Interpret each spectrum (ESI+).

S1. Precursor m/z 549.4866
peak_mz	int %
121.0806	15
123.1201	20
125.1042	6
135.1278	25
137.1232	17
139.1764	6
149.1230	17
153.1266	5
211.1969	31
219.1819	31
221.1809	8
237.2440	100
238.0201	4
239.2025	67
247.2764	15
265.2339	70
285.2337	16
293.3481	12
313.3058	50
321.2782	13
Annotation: Composition C35H65O4+; not identified further. This scan alone may not settle the call. Some main peaks are unassigned, so the spectrum may be mixed. Observed at 1665 s.

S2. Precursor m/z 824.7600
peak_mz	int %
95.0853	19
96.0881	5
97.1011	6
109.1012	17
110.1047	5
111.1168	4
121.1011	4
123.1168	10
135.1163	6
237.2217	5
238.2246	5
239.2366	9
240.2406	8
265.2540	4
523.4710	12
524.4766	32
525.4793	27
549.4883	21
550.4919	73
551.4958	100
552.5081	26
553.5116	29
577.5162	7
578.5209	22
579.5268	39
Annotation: Ion formula probably C51H100NO6+. The selected precursor is its M+2 isotope peak. Observed at 1666 s.

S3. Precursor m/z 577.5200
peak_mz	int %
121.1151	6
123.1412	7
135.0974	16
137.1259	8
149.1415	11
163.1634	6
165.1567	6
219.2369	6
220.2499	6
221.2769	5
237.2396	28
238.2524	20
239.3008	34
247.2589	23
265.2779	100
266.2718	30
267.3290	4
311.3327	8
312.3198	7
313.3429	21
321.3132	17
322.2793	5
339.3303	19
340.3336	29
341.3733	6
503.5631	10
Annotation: Ion formula probably C37H69O4+. This scan alone may not settle the call. Some main peaks are unassigned, so the spectrum may be mixed. Observed at 1666 s.

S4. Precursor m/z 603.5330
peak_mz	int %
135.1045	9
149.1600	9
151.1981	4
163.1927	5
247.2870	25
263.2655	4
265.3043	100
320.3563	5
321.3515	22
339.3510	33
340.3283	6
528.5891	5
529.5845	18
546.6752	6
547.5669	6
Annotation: Ion formula probably C39H71O4+. This scan alone may not settle the call. Some main peaks are unassigned, so the spectrum may be mixed. Observed at 1668 s.

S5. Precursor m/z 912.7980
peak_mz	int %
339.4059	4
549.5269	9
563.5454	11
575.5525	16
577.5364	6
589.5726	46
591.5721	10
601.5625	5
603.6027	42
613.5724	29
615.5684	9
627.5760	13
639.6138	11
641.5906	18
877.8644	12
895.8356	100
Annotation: Ion formula probably C58H106NO6+. This scan alone may not settle the call. Observed at 1670 s.

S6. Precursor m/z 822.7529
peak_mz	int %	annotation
523.5090	26	C34H67O3+
549.5617	98	C37H73O2+
551.5248	100
577.5585	18
805.7560	6
Annotation: Ion formula probably C51H100NO6+. This scan alone may not settle the call. Confidence 0.77. Observed at 1672 s.

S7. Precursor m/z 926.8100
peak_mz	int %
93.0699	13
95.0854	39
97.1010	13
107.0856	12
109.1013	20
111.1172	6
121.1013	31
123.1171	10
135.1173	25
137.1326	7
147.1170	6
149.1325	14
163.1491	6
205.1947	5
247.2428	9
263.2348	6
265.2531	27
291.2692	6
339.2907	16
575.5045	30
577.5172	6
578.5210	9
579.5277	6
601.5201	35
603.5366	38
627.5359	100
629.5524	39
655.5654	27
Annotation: Ion formula probably C59H106NO6+. The selected precursor is its M+2 isotope peak. Confidence 0.62. Observed at 1672 s.

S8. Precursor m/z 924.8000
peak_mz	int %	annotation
313.3079	9
575.6725	11
577.5936	100	C39H77O2+
579.5706	5	C38H75O3+
601.6293	31	C42H81O+
603.6617	11
625.6464	13
627.6456	5	C44H83O+
651.6313	15
907.9052	43
Annotation: Ion formula probably C59H106NO6+. Observed at 1674 s.

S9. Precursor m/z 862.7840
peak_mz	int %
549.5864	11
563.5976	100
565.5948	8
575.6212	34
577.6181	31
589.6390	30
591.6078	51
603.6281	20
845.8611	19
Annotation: Ion formula probably C54H104NO6+. Observed at 1676 s.

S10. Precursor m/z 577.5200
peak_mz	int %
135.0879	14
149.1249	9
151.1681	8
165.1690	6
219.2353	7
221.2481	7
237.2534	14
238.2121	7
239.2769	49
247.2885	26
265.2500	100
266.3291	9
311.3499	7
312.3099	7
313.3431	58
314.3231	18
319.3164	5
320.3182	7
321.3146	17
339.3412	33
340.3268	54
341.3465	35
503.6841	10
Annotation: Composition C37H69O4+; not identified further. This scan alone may not settle the call. Some main peaks are unassigned, so the spectrum may be mixed. Observed at 1677 s.

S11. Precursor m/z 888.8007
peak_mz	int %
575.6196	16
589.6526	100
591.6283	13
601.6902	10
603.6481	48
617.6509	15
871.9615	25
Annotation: Ion formula probably C56H106NO6+. Observed at 1678 s.

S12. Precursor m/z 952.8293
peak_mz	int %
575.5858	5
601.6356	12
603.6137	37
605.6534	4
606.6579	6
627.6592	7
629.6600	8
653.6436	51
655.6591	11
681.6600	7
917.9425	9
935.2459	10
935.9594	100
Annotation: Ion formula probably C61H110NO6+. This scan alone may not settle the call. Observed at 1679 s.

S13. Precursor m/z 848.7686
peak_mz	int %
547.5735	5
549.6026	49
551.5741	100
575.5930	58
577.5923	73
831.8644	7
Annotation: Composition C53H102NO6+; not identified further. This scan alone may not settle the call. Observed at 1680 s.

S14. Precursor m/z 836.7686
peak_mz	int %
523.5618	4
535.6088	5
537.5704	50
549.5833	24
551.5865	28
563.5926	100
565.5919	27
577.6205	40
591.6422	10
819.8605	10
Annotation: Ion formula probably C52H102NO6+. This scan alone may not settle the call. Observed at 1680 s.

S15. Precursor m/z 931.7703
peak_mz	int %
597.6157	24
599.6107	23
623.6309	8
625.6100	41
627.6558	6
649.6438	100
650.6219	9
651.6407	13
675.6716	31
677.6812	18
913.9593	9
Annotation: Composition C59H104NaO6+; not identified further. This scan alone may not settle the call. Observed at 1681 s.

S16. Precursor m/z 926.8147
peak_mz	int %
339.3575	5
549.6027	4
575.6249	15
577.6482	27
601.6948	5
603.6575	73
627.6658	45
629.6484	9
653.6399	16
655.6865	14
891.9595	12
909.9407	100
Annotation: Composition C59H108NO6+; not identified further. This scan alone may not settle the call. Observed at 1682 s.

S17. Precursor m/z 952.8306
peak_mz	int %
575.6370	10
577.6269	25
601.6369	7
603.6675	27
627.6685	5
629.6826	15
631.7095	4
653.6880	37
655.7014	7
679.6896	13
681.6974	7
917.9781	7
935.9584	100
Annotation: Ion formula probably C61H110NO6+. Observed at 1686 s.

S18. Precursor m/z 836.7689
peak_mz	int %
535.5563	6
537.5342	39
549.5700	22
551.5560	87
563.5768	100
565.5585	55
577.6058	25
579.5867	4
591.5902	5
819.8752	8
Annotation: Composition C52H102NO6+; not identified further. This scan alone may not settle the call. Observed at 1689 s.

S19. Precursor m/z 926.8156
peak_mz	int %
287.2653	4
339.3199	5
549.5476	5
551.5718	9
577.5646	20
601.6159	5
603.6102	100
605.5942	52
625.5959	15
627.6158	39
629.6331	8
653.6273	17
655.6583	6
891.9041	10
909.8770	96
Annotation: Ion formula probably C59H108NO6+. Observed at 1690 s.

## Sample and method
Sample origin: Homo sapiens
Acquired on: LTQ Orbitrap Velos
Preparation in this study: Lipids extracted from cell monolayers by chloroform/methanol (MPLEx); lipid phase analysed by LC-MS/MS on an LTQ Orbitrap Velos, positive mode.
Sample metadata: treatment: Ebola virus infection; time: 24 h; method: lipidomics LC-MS/MS positive mode, LTQ Orbitrap Velos; material: hepatocarcinoma cell line cells; extract: chloroform/methanol lipid phase (MPLEx)
Dataset: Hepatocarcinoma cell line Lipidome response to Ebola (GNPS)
